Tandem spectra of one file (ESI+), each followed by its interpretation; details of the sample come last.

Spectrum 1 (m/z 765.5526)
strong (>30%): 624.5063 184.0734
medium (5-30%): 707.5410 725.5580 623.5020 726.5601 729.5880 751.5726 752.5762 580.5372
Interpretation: Tentative composition C43H78N2O7P+. It comes off at 6.1 min.

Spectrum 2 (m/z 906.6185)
strong (>30%): 806.5659 [C46H81NO8P+] 184.0733 [C5H15NO4P+]
medium (5-30%): 629.5491 [C41H73O4+]
weak (<5%): 125.0000 [C2H6O4P+] 496.3386 889.5784 623.5024 478.3274 550.3279
Interpretation: Tentative composition C51H89NO10P+. It comes off at 6.1 min.

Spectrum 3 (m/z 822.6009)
strong (>30%): 822.6007 [C47H85NO8P+ precursor]
medium (5-30%): 184.0735 [C5H15NO4P+] 810.6003
weak (<5%): 762.4744
Interpretation: Ion C47H85NO8P+, likely [M+H]+ of C47H84NO8P; structure open. Estimated probability 0.82. It comes off at 6.7 min.

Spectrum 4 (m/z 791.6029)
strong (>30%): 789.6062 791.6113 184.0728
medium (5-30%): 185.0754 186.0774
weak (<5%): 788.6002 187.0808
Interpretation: Tentative composition C46H84N2O6P+. It comes off at 7.0 min.

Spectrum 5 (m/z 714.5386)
strong (>30%): 714.5432 [C40H77NO7P+ precursor] 547.4711 [C35H63O4+] 337.2742 [C21H37O3+]
medium (5-30%): 378.2771 582.5080 285.2411 [C17H33O3+] 573.5240 [C38H69O3+]
weak (<5%): 311.2585 [C19H35O3+] 339.2887 460.2837
Interpretation: Tentative composition C40H77NO7P+. It comes off at 7.1 min.

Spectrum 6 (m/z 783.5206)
strong (>30%): 184.0729 [C5H15NO4P+]
medium (5-30%): 185.0756 781.0610
weak (<5%): 124.9998 [C2H6O4P+] 184.9603 86.0977 781.5519
Interpretation: Probably PC 34:6;O, C42H72NO9P, as [M+NH4]+. Estimated probability 0.74. It comes off at 6.3 min.

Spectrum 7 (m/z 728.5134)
strong (>30%): 728.5204 [C38H76NNaO8P+ precursor]
medium (5-30%): 669.4440 [C35H67NaO8P+] 545.4518 [C33H62NaO4+]
weak (<5%): 669.4963 184.0728 523.4702 146.9814 [C2H5NaO4P+] 545.5047 [C33H70O3P+] 726.1965 668.4964 [C36H72NNaO6P+]
Interpretation: Tentative composition C38H76NNaO8P+. This ion alone may not settle the call. Estimated probability 0.52. It comes off at 6.1 min.

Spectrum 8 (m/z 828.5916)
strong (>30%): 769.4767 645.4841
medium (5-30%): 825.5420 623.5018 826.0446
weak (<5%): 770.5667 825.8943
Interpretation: Tentative composition C47H84NNaO7P+. This ion alone may not settle the call. It comes off at 6.2 min.

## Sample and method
This injection: run type: pooled QC
Dataset: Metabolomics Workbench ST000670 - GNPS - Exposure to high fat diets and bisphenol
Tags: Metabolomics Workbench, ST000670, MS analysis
